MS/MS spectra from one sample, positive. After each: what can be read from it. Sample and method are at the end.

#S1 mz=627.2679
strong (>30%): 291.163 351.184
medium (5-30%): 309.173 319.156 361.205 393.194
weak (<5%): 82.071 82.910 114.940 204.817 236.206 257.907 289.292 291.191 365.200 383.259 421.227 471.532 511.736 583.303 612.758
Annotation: Ion formula probably C30H43O14+. This scan alone may not settle the call. It comes off at 345 s.

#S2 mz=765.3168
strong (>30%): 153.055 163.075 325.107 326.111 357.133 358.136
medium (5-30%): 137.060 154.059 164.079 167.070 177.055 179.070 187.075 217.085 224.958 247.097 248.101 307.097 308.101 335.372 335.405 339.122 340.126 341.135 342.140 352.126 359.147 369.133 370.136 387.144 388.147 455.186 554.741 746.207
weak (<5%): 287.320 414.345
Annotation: [M+NH4]+ of C37H46O16; a weak lead is COc1cc(C2OC(c3cc(OC)c(OC(CO)C(O)c4ccc(OC5OC(CO)C(O)C(O)C5O)c(OC)c4)c(OC)c3)C3COCC23)ccc1O or something close to it. Likely class: Lignan glycosides. What was isolated is the M+1 isotope of that ion. It comes off at 290 s.

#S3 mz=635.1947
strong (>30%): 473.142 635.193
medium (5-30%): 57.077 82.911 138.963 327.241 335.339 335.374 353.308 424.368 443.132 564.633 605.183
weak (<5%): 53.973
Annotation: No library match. No confident formula. Losses from the precursor: CH2O to 605.183, C6H10O5 to 473.142. It comes off at 220 s.

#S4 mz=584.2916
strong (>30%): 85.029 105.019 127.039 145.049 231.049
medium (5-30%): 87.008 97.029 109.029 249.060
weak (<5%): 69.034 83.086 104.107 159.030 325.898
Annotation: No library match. No confident formula. Small ions: 127.039 C6H7O3+, 109.029 C6H5O2+, 105.019 C3H5O4+, 97.029 C5H5O2+, 87.008 C3H3O3+, 85.029 C4H5O2+. It comes off at 368 s.

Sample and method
Organism or sample type: Pycnanthemum tenuifolium
Instrument: Orbitrap Fusion
Study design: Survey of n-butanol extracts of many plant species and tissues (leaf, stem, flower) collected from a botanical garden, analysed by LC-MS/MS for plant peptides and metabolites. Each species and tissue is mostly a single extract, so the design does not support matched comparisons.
Setting: botanical garden, adult live plants
Material: flower
Project: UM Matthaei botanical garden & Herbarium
Tags: Plant peptides
